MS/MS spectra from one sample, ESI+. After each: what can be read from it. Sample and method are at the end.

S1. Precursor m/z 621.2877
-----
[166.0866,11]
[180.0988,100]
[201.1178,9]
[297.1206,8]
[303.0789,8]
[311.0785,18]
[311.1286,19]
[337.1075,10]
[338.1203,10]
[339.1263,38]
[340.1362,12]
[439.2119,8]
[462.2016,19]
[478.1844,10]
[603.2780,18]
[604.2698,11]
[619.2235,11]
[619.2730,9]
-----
Tentative formulas, best first: C33H41N4O8+ (84% of fragment height). Precursor loses H2O to 603.2780. Retention 4.3 min.

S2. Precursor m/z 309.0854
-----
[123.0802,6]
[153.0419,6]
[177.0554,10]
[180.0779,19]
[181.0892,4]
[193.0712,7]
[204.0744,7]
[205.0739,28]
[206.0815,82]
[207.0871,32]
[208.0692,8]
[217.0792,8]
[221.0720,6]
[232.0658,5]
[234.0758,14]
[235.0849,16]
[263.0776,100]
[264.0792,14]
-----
C17H13N2O4+; most likely C17H12N2O4 as [M+H]+. No structure assigned. Retention 4.4 min.

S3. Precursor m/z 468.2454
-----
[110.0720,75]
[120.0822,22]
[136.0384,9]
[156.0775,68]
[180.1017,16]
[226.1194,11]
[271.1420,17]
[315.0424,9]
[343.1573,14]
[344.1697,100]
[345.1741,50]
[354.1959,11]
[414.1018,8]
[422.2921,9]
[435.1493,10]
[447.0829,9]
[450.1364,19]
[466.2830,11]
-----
Unassigned. Retention 4.2 min.

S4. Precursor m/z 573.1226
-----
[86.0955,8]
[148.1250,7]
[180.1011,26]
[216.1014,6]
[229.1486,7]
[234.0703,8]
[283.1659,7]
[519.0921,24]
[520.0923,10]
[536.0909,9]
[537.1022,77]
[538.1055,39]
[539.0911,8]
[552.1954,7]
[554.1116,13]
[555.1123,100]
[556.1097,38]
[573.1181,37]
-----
Precursor loses H2O to 555.1123, 2 H2O to 537.1022, 3 H2O to 519.0921. Small ions: 86.0955 C5H12N+. Retention 4.4 min.

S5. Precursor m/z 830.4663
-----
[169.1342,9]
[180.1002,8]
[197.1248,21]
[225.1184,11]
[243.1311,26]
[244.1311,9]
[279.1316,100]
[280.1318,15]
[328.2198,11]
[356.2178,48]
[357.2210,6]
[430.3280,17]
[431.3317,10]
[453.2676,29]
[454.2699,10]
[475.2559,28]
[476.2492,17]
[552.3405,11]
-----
Ion formula probably C41H64N7O11+. (p = 0.75). Retention 4.5 min.
Assigned peaks: m/z 280.1318 C18H18NO2+ | m/z 279.1316 C14H19N2O4+ | m/z 225.1184 C6H17N4O5+ | m/z 197.1248 C5H17N4O4+ | m/z 180.1002 C10H14NO2+ | m/z 169.1342 C9H17N2O+

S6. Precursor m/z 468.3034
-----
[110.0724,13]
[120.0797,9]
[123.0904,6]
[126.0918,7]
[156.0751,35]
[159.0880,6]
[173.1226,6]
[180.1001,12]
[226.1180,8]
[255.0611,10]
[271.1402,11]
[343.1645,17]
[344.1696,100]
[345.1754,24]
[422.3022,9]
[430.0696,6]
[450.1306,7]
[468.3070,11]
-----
Ion formula probably C24H42N3O6+. This scan alone may not settle the call. Some main peaks are unassigned, so the spectrum may be mixed. Retention 4.2 min.

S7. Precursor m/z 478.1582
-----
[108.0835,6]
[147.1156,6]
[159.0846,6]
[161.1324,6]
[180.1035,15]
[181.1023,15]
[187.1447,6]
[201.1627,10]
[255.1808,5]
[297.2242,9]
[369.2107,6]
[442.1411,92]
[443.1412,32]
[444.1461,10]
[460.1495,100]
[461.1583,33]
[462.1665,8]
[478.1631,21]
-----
Tentative formulas, best first: C23H26F2N3O4S+ (86% of fragment height). Precursor loses H2O to 460.1495. Small ions: 161.1324 C12H17+. Retention 4.5 min.

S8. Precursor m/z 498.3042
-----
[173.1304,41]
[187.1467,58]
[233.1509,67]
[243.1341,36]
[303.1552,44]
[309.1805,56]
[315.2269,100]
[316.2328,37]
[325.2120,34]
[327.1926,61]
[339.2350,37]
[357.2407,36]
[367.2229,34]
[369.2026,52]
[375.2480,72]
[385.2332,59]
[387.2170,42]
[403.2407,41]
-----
Composition C26H44NO8+; not identified further. This scan alone may not settle the call. Retention 4.4 min.

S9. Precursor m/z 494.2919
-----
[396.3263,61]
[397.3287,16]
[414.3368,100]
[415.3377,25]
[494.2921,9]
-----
C27H44NO5S+; most likely C27H43NO5S as [M+H]+. No structure assigned. (p = 0.81). Retention 4.5 min.
Assigned peaks: m/z 494.2921 precursor | m/z 414.3368 C27H44NO2+ (SO3 lost) | m/z 396.3263 C27H42NO+ (H2O4S lost)

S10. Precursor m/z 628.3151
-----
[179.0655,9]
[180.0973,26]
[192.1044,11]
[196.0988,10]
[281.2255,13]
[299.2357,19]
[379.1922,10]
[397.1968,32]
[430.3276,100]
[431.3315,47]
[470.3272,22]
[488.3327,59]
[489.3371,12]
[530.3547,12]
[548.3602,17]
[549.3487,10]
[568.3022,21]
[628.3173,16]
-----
Precursor loses SO3 to 548.3602. Retention 4.5 min.

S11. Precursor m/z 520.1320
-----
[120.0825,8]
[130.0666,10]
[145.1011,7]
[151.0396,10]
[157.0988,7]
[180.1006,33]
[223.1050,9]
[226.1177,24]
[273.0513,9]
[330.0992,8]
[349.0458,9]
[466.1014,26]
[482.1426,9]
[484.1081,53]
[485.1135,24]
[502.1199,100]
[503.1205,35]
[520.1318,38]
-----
Precursor loses H2O to 502.1199, 3 H2O to 466.1014. Small ions: 145.1011 C11H13+. Retention 4.2 min.

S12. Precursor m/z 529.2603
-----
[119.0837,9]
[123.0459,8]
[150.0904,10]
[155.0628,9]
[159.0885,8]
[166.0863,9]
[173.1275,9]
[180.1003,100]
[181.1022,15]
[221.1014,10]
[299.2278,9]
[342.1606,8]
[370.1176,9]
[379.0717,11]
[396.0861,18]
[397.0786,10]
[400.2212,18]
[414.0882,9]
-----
Precursor loses C5H7NO3 to 400.2212. Retention 4.6 min.

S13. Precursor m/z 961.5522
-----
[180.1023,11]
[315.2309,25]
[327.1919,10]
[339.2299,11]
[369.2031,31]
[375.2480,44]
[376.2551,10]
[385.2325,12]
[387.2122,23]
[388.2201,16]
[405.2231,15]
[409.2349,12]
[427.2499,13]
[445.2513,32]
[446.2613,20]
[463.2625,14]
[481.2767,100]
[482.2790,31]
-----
Ion formula probably C52H81O16+. (p = 0.56). Retention 4.4 min.
Assigned peaks: m/z 481.2767 C26H41O8+ | m/z 463.2625 C33H35O2+ | m/z 445.2513 C33H33O+ | m/z 427.2499 C19H39O10+ | m/z 409.2349 C26H33O4+ | m/z 405.2231 C23H33O6+ | m/z 388.2201 C23H32O5+• | m/z 369.2031 C23H29O4+ | m/z 339.2299 C23H31O2+ | m/z 327.1919 C21H27O3+ | m/z 315.2309 C21H31O2+

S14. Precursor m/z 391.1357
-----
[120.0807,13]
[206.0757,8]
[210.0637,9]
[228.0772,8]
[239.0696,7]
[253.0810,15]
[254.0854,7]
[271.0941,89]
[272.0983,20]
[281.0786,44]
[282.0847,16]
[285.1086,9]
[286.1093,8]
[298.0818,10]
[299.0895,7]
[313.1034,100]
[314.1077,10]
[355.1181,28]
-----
Small ions: 120.0807 C8H10N+. Retention 4.2 min.

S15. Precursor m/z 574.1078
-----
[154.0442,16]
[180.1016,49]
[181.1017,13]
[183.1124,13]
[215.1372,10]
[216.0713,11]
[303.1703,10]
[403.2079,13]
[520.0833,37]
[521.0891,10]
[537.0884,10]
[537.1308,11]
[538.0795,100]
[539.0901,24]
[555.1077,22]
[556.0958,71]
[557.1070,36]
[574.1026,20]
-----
Precursor loses H2O to 556.0958. Retention 4.3 min.

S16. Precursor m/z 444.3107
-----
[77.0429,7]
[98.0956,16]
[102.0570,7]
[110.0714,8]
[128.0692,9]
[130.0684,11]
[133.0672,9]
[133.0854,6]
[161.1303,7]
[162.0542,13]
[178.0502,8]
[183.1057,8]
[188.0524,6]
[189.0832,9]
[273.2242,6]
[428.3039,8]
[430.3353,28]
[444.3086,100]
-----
Small ions: 98.0956 C6H12N+. Retention 4.5 min.

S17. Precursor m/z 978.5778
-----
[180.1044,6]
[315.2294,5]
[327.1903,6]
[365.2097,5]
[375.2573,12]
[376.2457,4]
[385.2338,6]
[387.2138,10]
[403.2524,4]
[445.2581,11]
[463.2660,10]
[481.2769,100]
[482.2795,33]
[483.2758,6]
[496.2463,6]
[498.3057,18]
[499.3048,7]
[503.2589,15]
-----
Ion formula probably C52H84NO16+. This ion alone may not settle the call. (p = 0.56). Retention 4.4 min.
Assigned peaks: m/z 499.3048 C30H43O6+ | m/z 498.3057 C26H44NO8+ | m/z 496.2463 C32H34NO4+ | m/z 481.2769 C26H41O8+ | m/z 463.2660 C26H39O7+ | m/z 445.2581 C26H37O6+ | m/z 387.2138 C23H31O5+ | m/z 385.2338 C24H33O4+ | m/z 376.2457 C22H34NO4+ | m/z 365.2097 C24H29O3+ | m/z 315.2294 C21H31O2+

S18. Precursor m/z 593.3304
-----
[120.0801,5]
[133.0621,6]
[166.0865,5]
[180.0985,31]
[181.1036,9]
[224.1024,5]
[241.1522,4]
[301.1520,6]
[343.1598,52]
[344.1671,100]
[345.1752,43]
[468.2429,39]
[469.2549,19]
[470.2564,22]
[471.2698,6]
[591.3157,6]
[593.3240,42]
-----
C33H45N4O6+; most likely C33H44N4O6 as [M+H]+. No structure assigned. Likely class: Tetrapyrroles and derivatives. (p = 0.83). Retention 4.4 min.
Assigned peaks: m/z 593.3240 precursor | m/z 470.2564 C30H34N2O3+• | m/z 469.2549 C28H37O6+ | m/z 345.1752 C14H25N4O6+ | m/z 344.1671 C14H24N4O6+• | m/z 343.1598 C14H23N4O6+ | m/z 301.1520 C17H21N2O3+ | m/z 241.1522 C12H21N2O3+ | m/z 224.1024 C10H14N3O3+ | m/z 166.0865 C9H12NO2+ | m/z 120.0801 C8H10N+
Ranked candidates for C33H44N4O6 [M+H]+: 0.12 CCC1=C(C)C(=O)NC1CC1=NC(=Cc2[nH]c(CC3NC(=O)C(CC)C3C)c(C)c2CCC(=O)O)C(CCC(=O)O)=C1C (in silico) | 0.04 CCC=C(C)C(Cc1[nH]c(C=C2N=C(CC3NC(=O)C(C)=C3CC)C(C)=C2CCC(=O)O)c(CCC(=O)O)c1C)NC=O | 0.84 not listed

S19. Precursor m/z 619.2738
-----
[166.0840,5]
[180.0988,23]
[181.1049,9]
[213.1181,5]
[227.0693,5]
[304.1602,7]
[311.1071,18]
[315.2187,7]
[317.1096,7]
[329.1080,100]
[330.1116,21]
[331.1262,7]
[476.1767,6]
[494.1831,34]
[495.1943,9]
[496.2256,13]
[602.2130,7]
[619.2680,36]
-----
C33H39N4O8+; most likely C33H38N4O8 as [M+H]+. No structure assigned. Likely class: Tetrapyrroles and derivatives. This scan alone may not settle the call. (p = 0.88). Retention 4.6 min.
Assigned peaks: m/z 619.2680 precursor | m/z 494.1831 C30H26N2O5+• | m/z 476.1767 C26H26N3O6+ | m/z 331.1262 C17H19N2O5+ | m/z 311.1071 C22H15O2+ | m/z 227.0693 C14H11O3+ | m/z 213.1181 C5H17N4O5+

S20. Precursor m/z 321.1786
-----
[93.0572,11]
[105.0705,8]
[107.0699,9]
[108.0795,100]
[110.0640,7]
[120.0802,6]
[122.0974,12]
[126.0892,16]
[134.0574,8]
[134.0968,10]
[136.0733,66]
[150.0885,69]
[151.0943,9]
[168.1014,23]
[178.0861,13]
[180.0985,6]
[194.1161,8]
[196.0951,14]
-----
C17H25N2O4+; most likely C17H24N2O4 as [M+H]+. No structure assigned. (p = 0.86). Retention 4.2 min.
Assigned peaks: m/z 196.0951 C10H14NO3+ | m/z 194.1161 C11H16NO2+ | m/z 178.0861 C10H12NO2+ | m/z 168.1014 C9H14NO2+ | m/z 134.0968 C9H12N+ | m/z 120.0802 C8H10N+ | m/z 108.0795 C7H10N+ | m/z 107.0699 C4H11O3+ | m/z 105.0705 C8H9+ | m/z 93.0572 C6H7N+•

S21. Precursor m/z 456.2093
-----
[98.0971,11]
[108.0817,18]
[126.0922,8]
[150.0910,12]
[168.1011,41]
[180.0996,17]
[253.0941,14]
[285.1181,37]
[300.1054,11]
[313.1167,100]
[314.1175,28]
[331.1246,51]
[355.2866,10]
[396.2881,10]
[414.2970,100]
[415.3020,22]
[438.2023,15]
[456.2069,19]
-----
C24H30N3O6+; most likely C24H29N3O6 as [M+H]+. No structure assigned. This scan alone may not settle the call. (p = 0.83). Retention 4.2 min.
Assigned peaks: m/z 456.2069 precursor | m/z 438.2023 C24H28N3O5+ (H2O lost) | m/z 313.1167 C17H17N2O4+ | m/z 285.1181 C13H19NO6+• | m/z 253.0941 C12H15NO5+• | m/z 168.1011 C9H14NO2+ | m/z 150.0910 C9H12NO+ | m/z 98.0971 C6H12N+

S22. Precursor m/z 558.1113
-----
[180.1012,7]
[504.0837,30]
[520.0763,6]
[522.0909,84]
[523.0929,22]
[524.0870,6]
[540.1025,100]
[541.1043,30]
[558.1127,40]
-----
Precursor loses H2O to 540.1025, 2 H2O to 522.0909, 3 H2O to 504.0837. Retention 4.4 min.

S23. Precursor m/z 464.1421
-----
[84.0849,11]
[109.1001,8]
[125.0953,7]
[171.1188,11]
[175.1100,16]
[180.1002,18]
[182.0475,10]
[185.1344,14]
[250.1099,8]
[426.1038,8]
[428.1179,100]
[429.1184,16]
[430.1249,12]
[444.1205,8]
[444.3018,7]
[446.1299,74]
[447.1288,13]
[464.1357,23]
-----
Tentative formulas, best first: C22H24F2N3O4S+ (71% of fragment height). Precursor loses H2O to 446.1299. Retention 4.3 min.

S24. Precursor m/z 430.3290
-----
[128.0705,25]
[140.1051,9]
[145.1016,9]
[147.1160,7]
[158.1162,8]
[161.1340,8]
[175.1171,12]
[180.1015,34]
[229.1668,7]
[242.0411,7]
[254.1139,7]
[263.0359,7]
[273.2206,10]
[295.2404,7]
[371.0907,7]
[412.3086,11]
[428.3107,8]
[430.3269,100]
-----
Ion formula probably C27H44NO3+. Retention 4.4 min.

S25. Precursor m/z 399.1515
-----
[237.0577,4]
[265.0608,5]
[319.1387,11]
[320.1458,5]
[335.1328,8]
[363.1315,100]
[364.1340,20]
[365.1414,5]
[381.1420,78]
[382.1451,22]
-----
C21H23N2O6+; most likely C21H22N2O6 as [M+H]+. No structure assigned. (p = 0.78). Retention 4.3 min.
Assigned peaks: m/z 381.1420 C21H21N2O5+ (H2O lost) | m/z 363.1315 C21H19N2O4+ (2 H2O lost) | m/z 319.1387 C17H21NO5+• | m/z 265.0608 C15H9N2O3+

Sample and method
Instrument: maXis
Study design: Fecal sample LC-MS/MS data from patients with varying inflammatory bowel disease severity.
This injection: run type: blank
Project: IBD Severity
Accession: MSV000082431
